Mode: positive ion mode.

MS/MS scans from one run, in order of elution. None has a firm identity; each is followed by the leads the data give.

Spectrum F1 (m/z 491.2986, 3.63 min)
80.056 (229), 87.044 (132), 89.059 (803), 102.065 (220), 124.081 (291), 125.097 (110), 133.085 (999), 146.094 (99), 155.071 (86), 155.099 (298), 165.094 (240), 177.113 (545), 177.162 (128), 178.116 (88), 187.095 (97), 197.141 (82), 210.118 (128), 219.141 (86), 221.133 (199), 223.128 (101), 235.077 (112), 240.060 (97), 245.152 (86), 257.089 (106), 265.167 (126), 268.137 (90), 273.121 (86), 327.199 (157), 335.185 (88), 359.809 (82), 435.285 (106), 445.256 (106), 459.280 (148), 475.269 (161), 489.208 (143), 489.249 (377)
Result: Mass differences fit C2H6O to 445.256. Tentative composition C28H43O7+. A better scan would help confirm this.

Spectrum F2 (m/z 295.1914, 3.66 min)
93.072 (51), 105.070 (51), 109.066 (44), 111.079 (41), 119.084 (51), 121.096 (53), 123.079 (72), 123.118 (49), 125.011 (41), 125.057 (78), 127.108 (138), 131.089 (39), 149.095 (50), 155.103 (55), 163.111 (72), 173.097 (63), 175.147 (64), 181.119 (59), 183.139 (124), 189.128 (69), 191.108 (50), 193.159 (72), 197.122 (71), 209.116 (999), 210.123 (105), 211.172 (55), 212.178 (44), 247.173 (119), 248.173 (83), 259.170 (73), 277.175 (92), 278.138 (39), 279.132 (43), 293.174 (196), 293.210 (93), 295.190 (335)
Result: The ion is C17H27O4+. A better scan would help confirm this.

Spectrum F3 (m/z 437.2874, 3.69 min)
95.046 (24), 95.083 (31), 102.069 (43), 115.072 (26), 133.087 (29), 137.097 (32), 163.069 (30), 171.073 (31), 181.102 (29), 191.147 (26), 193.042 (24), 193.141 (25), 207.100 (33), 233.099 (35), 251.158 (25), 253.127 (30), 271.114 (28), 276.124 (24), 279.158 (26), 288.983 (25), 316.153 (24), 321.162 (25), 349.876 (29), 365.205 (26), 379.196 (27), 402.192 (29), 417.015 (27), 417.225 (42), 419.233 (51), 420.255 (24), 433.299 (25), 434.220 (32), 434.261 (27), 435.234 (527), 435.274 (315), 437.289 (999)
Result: Tentative composition C25H41O6+. A better scan would help confirm this.

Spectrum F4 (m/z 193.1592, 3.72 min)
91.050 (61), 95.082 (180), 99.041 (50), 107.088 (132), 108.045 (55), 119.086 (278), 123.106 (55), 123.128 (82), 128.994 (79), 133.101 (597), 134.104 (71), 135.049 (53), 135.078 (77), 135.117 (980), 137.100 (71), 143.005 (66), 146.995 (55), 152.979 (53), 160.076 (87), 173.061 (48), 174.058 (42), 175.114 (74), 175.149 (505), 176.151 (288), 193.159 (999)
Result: Mass differences fit H2O to 175.149. C13H21O+; most likely C13H20O as [M+H]+. No structure assigned. A better scan would help confirm this.
Candidates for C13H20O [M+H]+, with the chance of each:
  Ionone, CC(=O)C=CC1C(C)=CCCC1(C)C: 0.09
  1-(3-methyl-6-prop-1-en-2-ylcyclohex-2-en-1-yl)propan-2-one, C=C(C)C1CCC(C)=CC1CC(C)=O: 0.05
  pseudoionone, CC(=O)C=CC=C(C)CCC=C(C)C: 0.03
  something else: 0.83

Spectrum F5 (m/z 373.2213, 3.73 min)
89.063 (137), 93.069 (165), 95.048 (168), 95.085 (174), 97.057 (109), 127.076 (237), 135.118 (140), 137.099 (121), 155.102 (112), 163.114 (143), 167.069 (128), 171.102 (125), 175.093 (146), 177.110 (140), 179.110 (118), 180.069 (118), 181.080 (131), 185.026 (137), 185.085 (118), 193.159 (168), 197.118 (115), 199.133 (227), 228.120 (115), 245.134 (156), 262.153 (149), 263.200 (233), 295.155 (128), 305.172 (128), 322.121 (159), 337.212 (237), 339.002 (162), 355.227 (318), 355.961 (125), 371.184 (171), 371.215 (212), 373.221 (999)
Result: Mass differences fit C6H12O6 to 193.159. Tentative composition C19H33O7+. A better scan would help confirm this.

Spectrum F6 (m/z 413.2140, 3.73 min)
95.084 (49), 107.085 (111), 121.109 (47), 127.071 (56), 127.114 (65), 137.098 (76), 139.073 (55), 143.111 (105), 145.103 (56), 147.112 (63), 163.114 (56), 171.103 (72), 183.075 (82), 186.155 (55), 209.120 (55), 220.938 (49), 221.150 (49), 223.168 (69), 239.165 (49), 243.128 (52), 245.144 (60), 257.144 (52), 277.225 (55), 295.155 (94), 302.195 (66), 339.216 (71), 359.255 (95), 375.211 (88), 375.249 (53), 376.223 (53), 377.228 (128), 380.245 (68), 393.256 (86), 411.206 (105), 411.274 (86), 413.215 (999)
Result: Tentative composition C19H34NaO8+. Another ion of the same compound would help confirm this.

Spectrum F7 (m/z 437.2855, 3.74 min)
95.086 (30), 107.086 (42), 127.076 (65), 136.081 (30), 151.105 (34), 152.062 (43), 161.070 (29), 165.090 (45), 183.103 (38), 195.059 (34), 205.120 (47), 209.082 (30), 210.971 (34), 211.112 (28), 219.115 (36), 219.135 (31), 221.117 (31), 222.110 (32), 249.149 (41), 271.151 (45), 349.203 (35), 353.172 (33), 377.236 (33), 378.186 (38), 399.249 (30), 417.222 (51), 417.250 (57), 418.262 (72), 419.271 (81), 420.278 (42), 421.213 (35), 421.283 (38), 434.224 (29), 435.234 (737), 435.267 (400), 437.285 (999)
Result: Low-mass fragments fit 127.076 C7H11O2+, 107.086 C8H11+. No formula scored well. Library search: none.

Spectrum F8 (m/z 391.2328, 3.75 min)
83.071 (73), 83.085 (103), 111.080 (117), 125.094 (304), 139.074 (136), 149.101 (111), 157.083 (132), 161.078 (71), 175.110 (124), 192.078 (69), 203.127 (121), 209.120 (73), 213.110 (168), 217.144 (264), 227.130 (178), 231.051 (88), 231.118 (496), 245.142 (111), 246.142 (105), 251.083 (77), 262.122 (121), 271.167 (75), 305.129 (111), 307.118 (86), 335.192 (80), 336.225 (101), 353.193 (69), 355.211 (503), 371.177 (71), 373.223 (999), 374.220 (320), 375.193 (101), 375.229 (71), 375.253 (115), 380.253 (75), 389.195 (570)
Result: Mass differences fit 2 H2O to 355.211. Tentative composition C19H35O8+. A better scan would help confirm this.

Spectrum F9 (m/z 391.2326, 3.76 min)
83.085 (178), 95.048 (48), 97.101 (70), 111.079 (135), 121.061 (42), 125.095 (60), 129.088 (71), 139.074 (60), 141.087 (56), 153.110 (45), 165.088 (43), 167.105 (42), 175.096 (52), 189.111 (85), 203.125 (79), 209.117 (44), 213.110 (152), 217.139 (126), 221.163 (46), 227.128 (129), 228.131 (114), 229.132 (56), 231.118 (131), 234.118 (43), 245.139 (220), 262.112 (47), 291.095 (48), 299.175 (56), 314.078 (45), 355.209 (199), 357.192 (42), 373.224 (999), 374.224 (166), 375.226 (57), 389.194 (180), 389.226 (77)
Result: Tentative composition C19H35O8+. A better scan would help confirm this.

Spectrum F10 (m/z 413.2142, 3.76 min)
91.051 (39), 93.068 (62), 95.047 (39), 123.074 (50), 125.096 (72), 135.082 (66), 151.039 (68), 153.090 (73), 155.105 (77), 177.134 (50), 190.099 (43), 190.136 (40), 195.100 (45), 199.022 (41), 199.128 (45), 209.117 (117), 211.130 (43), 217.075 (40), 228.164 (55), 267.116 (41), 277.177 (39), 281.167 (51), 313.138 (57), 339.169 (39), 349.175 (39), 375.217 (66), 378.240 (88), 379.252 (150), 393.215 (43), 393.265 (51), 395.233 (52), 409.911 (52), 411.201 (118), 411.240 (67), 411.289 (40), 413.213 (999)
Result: Tentative composition C19H34NaO8+. Another ion of the same compound would help confirm this.

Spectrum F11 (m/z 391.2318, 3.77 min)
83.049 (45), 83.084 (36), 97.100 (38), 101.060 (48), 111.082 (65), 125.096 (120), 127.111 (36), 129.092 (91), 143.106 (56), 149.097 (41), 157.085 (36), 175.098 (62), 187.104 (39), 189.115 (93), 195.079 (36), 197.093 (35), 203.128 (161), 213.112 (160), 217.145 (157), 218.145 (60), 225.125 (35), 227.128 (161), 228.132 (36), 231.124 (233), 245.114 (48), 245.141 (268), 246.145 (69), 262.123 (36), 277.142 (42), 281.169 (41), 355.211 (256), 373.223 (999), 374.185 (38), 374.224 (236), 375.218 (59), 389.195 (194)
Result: Mass differences fit 2 H2O to 355.211. Tentative composition C19H35O8+. A better scan would help confirm this.
Candidates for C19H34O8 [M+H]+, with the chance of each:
  CCC(CC(C)C(=O)OCC(O)COC(=O)CCCCCCO)C(=O)OC: 0.13
  something else: 0.87

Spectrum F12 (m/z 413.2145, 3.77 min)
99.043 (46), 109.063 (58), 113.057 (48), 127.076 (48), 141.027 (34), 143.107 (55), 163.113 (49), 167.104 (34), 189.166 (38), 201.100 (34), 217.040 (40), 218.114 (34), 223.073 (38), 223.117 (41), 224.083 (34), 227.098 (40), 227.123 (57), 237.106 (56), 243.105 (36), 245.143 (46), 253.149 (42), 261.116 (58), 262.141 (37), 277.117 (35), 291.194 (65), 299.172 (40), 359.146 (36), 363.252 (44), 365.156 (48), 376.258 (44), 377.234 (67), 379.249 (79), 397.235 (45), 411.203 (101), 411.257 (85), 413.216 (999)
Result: Tentative composition C21H33O8+. A better scan would help confirm this.

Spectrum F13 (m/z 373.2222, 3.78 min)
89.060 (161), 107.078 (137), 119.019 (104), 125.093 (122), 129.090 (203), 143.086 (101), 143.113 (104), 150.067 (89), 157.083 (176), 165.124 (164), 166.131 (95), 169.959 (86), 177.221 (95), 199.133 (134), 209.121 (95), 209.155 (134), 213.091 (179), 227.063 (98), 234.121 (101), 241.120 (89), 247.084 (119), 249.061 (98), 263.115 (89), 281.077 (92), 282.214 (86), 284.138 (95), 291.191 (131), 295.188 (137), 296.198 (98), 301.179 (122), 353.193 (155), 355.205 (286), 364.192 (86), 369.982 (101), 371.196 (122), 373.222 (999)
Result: Tentative composition C19H33O7+. A better scan would help confirm this.

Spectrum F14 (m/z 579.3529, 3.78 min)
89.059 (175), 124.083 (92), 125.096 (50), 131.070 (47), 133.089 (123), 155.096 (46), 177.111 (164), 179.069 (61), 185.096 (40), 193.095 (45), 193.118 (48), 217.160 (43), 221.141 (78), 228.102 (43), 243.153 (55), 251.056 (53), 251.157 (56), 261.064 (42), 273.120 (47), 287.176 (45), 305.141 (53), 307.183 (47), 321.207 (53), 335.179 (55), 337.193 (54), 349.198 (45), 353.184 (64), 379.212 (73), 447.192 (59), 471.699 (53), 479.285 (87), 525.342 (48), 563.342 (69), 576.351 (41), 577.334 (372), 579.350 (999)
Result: Tentative composition C32H51O9+. A better scan would help confirm this.

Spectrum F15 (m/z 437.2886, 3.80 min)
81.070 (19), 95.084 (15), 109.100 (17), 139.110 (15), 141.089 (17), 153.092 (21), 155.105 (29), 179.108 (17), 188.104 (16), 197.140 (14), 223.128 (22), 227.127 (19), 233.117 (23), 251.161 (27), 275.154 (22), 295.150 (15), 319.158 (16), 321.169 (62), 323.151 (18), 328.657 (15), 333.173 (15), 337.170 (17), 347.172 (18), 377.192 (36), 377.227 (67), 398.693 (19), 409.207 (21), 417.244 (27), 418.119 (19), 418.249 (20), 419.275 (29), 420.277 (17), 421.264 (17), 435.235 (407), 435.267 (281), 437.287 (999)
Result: Tentative composition C25H41O6+. A better scan would help confirm this.
